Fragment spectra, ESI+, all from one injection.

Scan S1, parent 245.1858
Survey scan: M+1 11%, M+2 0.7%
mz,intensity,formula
86.0965,100,C5H12N+
132.1023,4,C6H14NO2+
245.1862,14,C12H25N2O3+ (precursor)
ID: [M+H]+ of C12H24N2O3; a weak lead is H-Leu-Ile-OH, CCC(C)C(NC(=O)C(N)CC(C)C)C(=O)O or something close to it. Likely class: Carboxylic acids and derivatives. Confidence 0.52. It comes off at 7.1 min. CE 53.
Chance of each structure for C12H24N2O3 [M+H]+: Isoleucylisoleucine, CCC(C)C(N)C(=O)NC(C(=O)O)C(C)CC: 6%; Leucylleucine, CC(C)CC(N)C(=O)NC(CC(C)C)C(=O)O: 5%; H-Leu-Ile-OH, CCC(C)C(NC(=O)C(N)CC(C)C)C(=O)O: 5%; H-Ile-Leu-OH, CCC(C)C(N)C(=O)NC(CC(C)C)C(=O)O: 4%; none of these: 80%

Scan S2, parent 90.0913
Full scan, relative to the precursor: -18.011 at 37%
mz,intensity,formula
70.0654,13,
72.0809,100,C4H10N+
90.0915,55,C4H12NO+ (precursor)
ID: Likely Dimethylethanolamine, CN(C)CCO (C4H11NO, [M+H]+). Confidence 0.77. It comes off at 7.1 min. CE 53.
Chance of each structure for C4H11NO [M+H]+: Dimethylethanolamine, CN(C)CCO: 77%; none of these: 23%

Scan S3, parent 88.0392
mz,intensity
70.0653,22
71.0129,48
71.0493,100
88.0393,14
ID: The ion is C3H6NO2+. Some main peaks are unassigned, so the spectrum may be mixed. The spectrum may be mixed. It comes off at 7.1 min. CE 53.

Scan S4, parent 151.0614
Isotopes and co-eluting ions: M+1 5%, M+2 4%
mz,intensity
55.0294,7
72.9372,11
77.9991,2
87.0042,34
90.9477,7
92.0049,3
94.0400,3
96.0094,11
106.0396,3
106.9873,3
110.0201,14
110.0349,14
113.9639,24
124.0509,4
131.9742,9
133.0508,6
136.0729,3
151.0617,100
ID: The ion is C6H7N4O+. A better scan would help confirm this. It comes off at 7.1 min. CE 53.

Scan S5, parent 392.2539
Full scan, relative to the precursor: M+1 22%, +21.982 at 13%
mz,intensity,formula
69.0700,14,C5H9+
86.0965,100,C5H12N+
92.0046,20,
150.8362,7,
181.2274,6,
227.1759,44,C12H23N2O2+
367.4194,7,
392.2530,14,C21H34N3O4+ (precursor)
ID: [M+H]+ of C21H33N3O4; best candidate, uncertain: CNC(=O)C(NC(=O)C(CCCc1ccccc1)C(C)N(O)C=O)C(C)(C)C. Confidence 0.51. It comes off at 7.1 min. CE 53.
Chance of each structure for C21H33N3O4 [M+H]+: CNC(=O)C(NC(=O)C(CCCc1ccccc1)C(C)N(O)C=O)C(C)(C)C: 51%; none of these: 49%

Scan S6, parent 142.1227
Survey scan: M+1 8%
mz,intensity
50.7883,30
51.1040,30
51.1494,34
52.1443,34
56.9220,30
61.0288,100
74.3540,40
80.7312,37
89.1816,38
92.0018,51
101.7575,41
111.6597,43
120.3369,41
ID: The ion is C8H16NO+. Some main peaks are unassigned, so the spectrum may be mixed. It comes off at 7.1 min. CE 53.

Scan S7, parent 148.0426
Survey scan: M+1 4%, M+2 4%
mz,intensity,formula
58.9954,100,C2H3S+
64.9275,55,
85.0108,42,C4H5S+
86.9900,22,C3H3OS+
92.0044,46,
102.0376,31,C4H8NS+
123.9650,30,
124.9686,20,
131.0162,34,C5H7O2S+
148.0434,43,C5H10NO2S+ (precursor)
ID: C5H10NO2S+; most likely C5H9NO2S as [M+H]+. No structure assigned. Confidence 0.81. It comes off at 7.1 min. CE 53.
Chance of each structure for C5H9NO2S [M+H]+: 2-methyl-1,3-thiazolidine-4-carboxylic acid, CC1NC(C(=O)O)CS1: 28%; S-Vinylcysteine, C=CSCC(N)C(=O)O: 5%; none of these: 67%

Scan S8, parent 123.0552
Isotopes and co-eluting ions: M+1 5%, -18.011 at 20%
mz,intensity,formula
78.0340,5,C5H4N+
80.0496,34,C5H6N+
95.0604,18,C5H7N2+
96.0444,10,C5H6NO+
116.1330,2,
123.0554,100,C6H7N2O+ (precursor)
ID: [M+H]+ of C6H6N2O; a weak lead is Nicotinamide, NC(=O)c1cccnc1 or something close to it. Likely class: Pyridines and derivatives. Confidence 0.59. It comes off at 7.1 min. CE 53.
Chance of each structure for C6H6N2O [M+H]+: Nicotinamide, NC(=O)c1cccnc1: 44%; Isonicotinamide, NC(=O)c1ccncc1: 4%; none of these: 52%

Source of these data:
Mass spectrometer: Thermo Q Exactive Orbitrap
Preparation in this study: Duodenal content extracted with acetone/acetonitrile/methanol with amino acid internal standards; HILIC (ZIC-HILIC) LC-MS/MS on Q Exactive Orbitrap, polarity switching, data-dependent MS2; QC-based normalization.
Sample: run type: pooled QC; chromatography: HILIC; Merck SeQuant ZIC-HILIC (150 x 2.1 mm, 5 µm); sample source: Quality Control; material: Duodenum; treatment group: Quality Control
Title: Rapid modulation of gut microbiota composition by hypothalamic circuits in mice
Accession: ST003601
